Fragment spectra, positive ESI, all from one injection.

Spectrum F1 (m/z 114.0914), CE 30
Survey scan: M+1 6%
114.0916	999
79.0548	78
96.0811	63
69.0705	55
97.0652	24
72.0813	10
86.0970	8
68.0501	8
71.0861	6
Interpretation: Likely Caprolactam, OC1=NCCCCC1 (C6H11NO, [M+H]+). Confidence 0.72. Eluted at 0.6 min.
Candidates for C6H11NO [M+H]+, with the chance of each: Caprolactam, OC1=NCCCCC1, p=0.72; something else, p=0.28
Annotated peaks: m/z 68.0501 C4H6N+; m/z 69.0705 C5H9+; m/z 71.0861 C5H11+; m/z 72.0813 C4H10N+; m/z 79.0548 C6H7+; m/z 86.0970 C5H12N+; m/z 96.0811 C6H10N+; m/z 97.0652 C6H9O+; m/z 114.0916 C6H12NO+ (precursor)

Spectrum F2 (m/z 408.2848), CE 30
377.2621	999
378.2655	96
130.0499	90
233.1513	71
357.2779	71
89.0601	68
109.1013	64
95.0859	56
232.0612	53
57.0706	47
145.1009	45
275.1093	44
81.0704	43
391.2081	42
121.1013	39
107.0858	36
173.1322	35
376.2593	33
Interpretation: Fragments with one fitting formula: 130.0499 C5H8NO3+, 109.1013 C8H13+, 95.0859 C7H11+, 89.0601 C4H9O2+. The spectrum may be mixed. Eluted at 0.6 min.

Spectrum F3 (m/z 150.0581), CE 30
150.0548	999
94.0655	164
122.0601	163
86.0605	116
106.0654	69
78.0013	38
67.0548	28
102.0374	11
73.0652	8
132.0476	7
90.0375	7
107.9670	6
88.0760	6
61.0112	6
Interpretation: Fragments with one fitting formula: 86.0605 C4H8NO+. The spectrum may be mixed. Eluted at 1.1 min.

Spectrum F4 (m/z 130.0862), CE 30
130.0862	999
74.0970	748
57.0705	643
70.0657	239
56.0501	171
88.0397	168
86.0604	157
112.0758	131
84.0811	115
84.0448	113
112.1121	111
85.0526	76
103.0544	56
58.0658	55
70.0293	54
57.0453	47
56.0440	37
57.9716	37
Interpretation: Likely formula C6H11NO2 ([M+H]+, ion C6H12NO2+). Confidence 0.70. The spectrum may be mixed. Eluted at 1.9 min.
Annotated peaks: m/z 56.0501 C3H6N+; m/z 57.0705 C4H9+; m/z 58.0658 C3H8N+; m/z 70.0293 C3H4NO+; m/z 70.0657 C4H8N+; m/z 74.0970 C4H12N+; m/z 84.0448 C4H6NO+; m/z 84.0811 C5H10N+; m/z 86.0604 C4H8NO+; m/z 88.0397 C3H6NO2+; m/z 112.0758 C6H10NO+; m/z 130.0862 C6H12NO2+ (precursor)

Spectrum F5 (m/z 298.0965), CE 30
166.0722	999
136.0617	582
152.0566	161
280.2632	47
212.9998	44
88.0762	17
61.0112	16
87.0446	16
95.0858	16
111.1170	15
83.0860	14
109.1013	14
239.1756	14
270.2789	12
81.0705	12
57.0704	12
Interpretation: Tentatively 5'-methylthioadenosine, CSCC1OC(n2cnc3c(N)ncnc32)C(O)C1O (C11H15N5O3S, [M+H]+). Confidence 0.68. The spectrum may be mixed. Eluted at 5.0 min.
Candidates for C11H15N5O3S [M+H]+, with the chance of each: 5'-methylthioadenosine, CSCC1OC(n2cnc3c(N)ncnc32)C(O)C1O, p=0.68; something else, p=0.32
Annotated peaks: m/z 136.0617 C5H6N5+; m/z 152.0566 C5H6N5O+; m/z 166.0722 C6H8N5O+

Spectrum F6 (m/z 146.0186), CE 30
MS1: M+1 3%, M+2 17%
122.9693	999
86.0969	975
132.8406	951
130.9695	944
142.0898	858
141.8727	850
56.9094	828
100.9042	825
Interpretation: Likely inorganic or metal-containing ion. Confidence 0.65. Eluted at 5.8 min.

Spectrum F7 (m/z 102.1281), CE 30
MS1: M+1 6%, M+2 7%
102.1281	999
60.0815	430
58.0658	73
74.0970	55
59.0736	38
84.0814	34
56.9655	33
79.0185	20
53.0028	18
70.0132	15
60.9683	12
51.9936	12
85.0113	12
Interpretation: Losses from the precursor: C2H4 to 74.0970, C3H6 to 60.0815. Eluted at 7.1 min.

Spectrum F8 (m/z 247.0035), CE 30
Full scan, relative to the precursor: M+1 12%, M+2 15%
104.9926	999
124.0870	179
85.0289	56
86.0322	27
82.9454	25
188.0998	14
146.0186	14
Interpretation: Fragments with one fitting formula: 85.0289 C4H5O2+. Eluted at 8.6 min.

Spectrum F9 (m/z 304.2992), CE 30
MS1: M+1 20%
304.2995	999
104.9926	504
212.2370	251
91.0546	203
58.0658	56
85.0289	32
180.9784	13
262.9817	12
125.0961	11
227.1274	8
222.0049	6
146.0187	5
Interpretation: Ion formula C21H38N+; adduct and structure open. Likely class: Benzene and substituted derivatives. Confidence 0.99. Eluted at 8.8 min.
Annotated peaks: m/z 58.0658 C3H8N+; m/z 91.0546 C7H7+; m/z 212.2370 C14H30N+; m/z 304.2995 C21H38N+ (precursor)

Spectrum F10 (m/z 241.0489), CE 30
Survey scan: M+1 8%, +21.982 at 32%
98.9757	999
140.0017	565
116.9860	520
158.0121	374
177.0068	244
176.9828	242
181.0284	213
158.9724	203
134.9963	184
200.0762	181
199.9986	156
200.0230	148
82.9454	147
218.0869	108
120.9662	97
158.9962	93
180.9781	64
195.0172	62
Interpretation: Probably not a sample metabolite as such: calcium adduct ion, CaC8H13N2O4+. Confidence 0.88. Eluted at 9.4 min.

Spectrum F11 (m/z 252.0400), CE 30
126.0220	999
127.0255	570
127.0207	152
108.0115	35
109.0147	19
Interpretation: Best ion formula, uncertain: C4H15N2O6S2+. The selected precursor is its M+1 isotope peak. Confidence 0.75. Eluted at 10.1 min.

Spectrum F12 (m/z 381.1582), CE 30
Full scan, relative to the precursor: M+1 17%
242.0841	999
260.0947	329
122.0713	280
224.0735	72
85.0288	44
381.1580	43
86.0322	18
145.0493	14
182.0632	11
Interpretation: Fragments with one fitting formula: 122.0713 C6H8N3+. Candidate ion formulas, none certain: C17H25N4O4S+ (score 0.41, explains 95%). Eluted at 10.8 min.

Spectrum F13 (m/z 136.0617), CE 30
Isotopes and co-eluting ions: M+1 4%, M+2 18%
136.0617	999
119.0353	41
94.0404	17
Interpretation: Ion formula C5H6N5+; adduct and structure open. May be an in-source fragment. Confidence 1.00. Eluted at 10.9 min.
Annotated peaks: m/z 94.0404 C4H4N3+; m/z 119.0353 C5H3N4+; m/z 136.0617 C5H6N5+ (precursor)

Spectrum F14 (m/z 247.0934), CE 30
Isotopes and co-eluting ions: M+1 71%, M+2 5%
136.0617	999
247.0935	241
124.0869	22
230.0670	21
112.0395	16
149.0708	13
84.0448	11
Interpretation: Fragments with one fitting formula: 136.0617 C5H6N5+. Possible markers: 136.0617 (protonated adenine). Eluted at 11.0 min.

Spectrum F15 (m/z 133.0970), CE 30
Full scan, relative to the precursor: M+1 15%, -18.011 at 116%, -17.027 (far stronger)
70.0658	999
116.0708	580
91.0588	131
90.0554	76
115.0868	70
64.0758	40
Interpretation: Likely Ornithine, NCCCC(N)C(=O)O (C5H12N2O2, [M+H]+). Likely class: Carboxylic acids and derivatives. Confidence 0.82. Eluted at 11.1 min.
Candidates for C5H12N2O2 [M+H]+, with the chance of each: Ornithine, NCCCC(N)C(=O)O, p=0.82; something else, p=0.18
Annotated peaks: m/z 70.0658 C4H8N+; m/z 90.0554 C3H8NO2+; m/z 115.0868 C5H11N2O+; m/z 116.0708 C5H10NO2+

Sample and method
Organism: Mus musculus
MS platform: Thermo Q Exactive HF-X Orbitrap
Sample metadata: method: HILIC positive mode; treatment: fasting 18 h; extract: acetonitrile/methanol/water 4/4/2; genotype: hepatic Pptc7 knockout; material: Liver; chromatography: HILIC; Merck ZIC-HILIC (2.1x100 mm, 3.5 μm)
Project: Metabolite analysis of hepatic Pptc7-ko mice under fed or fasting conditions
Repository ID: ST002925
